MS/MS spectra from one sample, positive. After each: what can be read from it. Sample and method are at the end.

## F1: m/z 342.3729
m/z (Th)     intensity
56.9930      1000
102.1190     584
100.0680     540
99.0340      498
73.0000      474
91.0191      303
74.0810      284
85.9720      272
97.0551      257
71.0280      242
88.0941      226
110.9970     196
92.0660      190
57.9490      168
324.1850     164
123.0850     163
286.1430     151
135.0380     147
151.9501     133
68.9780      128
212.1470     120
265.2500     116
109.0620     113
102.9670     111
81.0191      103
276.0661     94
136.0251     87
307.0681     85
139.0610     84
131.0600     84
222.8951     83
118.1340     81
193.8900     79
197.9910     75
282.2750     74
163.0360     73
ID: Formula: undetermined. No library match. Eluted at 49.5 min.

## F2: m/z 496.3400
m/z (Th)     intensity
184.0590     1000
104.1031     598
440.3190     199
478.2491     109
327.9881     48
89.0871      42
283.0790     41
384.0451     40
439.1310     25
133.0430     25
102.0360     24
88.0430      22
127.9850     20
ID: Best ion formula, uncertain: C24H51NO7P+. Class: Glycerophospholipids. Eluted at 49.5 min.
Peak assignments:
m/z 184.0590 C8H10NO4+

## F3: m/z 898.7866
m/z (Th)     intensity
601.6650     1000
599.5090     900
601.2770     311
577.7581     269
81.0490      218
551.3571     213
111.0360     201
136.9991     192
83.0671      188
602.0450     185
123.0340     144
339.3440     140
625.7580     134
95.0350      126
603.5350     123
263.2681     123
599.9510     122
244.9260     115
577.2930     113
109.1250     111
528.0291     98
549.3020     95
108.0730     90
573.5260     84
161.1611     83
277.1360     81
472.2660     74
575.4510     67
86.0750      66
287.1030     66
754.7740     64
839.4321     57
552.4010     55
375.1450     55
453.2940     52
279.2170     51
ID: Composition C57H104NO6+; not identified further. Eluted at 49.5 min.

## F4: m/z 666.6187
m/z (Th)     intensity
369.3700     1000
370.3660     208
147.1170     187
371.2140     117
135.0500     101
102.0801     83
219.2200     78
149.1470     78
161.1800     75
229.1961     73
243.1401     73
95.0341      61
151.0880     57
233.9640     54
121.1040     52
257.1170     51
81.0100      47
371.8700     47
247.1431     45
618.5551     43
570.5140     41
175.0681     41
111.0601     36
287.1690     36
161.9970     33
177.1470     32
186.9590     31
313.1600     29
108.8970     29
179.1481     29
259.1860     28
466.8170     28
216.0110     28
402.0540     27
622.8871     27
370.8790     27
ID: Best ion formula, uncertain: C45H80NO2+. Eluted at 49.5 min.

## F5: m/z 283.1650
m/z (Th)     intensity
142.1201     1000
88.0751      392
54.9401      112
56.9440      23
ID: Best ion formula, uncertain: C14H23N2O4+. This scan alone may not settle the call. Some main peaks are unassigned, so the spectrum may be mixed. Eluted at 49.5 min.

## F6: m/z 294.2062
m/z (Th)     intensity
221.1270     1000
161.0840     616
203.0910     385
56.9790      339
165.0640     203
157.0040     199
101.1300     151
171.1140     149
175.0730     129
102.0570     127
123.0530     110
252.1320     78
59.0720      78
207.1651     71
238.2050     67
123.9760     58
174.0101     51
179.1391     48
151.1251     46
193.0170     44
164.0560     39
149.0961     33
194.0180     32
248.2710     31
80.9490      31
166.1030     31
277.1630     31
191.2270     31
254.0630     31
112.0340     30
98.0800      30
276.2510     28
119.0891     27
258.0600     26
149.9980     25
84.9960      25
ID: Best ion formula, uncertain: C17H28NO3+. Some main peaks are unassigned, so the spectrum may be mixed. Eluted at 49.5 min.

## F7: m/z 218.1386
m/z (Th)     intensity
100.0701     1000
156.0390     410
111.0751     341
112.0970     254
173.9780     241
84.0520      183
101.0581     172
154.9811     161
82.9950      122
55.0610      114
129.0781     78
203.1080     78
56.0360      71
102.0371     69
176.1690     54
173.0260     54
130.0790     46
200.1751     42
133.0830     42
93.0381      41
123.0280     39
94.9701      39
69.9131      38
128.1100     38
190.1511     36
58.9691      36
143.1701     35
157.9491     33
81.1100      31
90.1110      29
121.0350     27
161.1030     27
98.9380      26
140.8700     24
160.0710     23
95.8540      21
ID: Best ion formula, uncertain: C10H20NO4+. Some main peaks are unassigned, so the spectrum may be mixed. Eluted at 49.5 min.

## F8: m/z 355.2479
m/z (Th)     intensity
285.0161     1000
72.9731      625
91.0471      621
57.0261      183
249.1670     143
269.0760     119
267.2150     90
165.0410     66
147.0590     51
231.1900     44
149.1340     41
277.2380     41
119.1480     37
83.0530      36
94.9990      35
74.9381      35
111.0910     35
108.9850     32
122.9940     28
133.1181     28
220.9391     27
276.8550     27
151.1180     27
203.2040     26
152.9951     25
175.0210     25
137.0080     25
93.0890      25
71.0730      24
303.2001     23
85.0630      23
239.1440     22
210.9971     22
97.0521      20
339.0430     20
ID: Likely siloxane background ion. This scan alone may not settle the call. Eluted at 49.5 min.

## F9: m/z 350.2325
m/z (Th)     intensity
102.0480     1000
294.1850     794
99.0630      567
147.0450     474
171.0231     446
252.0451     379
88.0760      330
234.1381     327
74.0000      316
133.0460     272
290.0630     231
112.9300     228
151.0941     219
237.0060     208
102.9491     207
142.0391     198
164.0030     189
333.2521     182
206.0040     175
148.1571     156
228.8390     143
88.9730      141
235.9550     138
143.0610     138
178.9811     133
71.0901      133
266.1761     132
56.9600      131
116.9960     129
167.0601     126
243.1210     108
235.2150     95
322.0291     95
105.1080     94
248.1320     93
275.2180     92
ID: Best ion formula, uncertain: C20H32NO4+. Eluted at 49.5 min.

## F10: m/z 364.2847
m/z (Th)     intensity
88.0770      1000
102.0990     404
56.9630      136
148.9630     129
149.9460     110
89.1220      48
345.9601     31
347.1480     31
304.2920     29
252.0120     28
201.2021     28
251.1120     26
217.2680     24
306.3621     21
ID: Best ion formula, uncertain: C22H38NO3+. Eluted at 49.5 min.

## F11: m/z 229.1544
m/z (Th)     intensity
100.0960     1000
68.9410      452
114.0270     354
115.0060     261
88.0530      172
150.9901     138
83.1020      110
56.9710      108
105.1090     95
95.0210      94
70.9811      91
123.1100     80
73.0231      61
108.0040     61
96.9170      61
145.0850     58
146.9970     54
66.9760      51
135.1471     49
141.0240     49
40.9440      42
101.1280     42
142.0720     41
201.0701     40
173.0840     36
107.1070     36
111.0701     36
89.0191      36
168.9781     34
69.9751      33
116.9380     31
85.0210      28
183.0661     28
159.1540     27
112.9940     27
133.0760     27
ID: Best ion formula, uncertain: C11H21N2O3+. This scan alone may not settle the call. Eluted at 49.5 min.

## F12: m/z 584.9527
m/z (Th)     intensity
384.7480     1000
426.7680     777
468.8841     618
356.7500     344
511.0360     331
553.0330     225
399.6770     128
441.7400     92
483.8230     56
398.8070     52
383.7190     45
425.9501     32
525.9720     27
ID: Likely inorganic or metal-containing ion. Eluted at 49.5 min.

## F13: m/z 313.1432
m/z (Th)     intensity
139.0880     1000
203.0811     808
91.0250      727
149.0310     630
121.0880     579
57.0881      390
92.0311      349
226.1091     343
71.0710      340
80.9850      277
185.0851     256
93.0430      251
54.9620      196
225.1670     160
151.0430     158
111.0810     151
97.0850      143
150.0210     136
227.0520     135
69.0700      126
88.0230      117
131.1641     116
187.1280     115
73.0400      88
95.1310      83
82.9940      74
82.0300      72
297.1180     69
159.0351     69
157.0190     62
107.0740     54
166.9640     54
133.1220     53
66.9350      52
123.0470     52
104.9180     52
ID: Formula: undetermined. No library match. Eluted at 49.5 min.

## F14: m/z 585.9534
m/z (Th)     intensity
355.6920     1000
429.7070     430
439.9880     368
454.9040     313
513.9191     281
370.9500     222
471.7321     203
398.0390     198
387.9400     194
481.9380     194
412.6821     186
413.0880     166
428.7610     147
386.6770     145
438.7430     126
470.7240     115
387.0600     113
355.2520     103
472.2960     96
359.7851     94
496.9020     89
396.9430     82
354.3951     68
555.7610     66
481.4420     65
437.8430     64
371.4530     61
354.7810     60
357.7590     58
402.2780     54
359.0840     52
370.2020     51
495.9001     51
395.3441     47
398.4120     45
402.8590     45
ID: Likely inorganic or metal-containing ion. Eluted at 49.5 min.

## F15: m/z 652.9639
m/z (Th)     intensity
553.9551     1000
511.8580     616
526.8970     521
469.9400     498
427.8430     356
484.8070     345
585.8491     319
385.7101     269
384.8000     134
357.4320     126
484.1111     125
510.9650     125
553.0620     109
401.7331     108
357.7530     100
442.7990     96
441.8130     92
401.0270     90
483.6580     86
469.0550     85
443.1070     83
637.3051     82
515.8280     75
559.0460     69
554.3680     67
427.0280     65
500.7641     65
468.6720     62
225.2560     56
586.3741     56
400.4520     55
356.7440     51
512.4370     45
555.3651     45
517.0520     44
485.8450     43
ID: Likely inorganic or metal-containing ion. Eluted at 49.5 min.

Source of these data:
Organism: Homo sapiens
MS platform: Orbitrap Eclipse
Preparation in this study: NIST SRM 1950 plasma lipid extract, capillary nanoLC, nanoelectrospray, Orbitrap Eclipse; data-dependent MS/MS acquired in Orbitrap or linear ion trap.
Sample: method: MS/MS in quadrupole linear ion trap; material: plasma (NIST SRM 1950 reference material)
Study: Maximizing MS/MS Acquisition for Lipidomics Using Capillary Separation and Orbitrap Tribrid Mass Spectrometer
Tags: lipidomics, nanoLC, tribrid instrument
MassIVE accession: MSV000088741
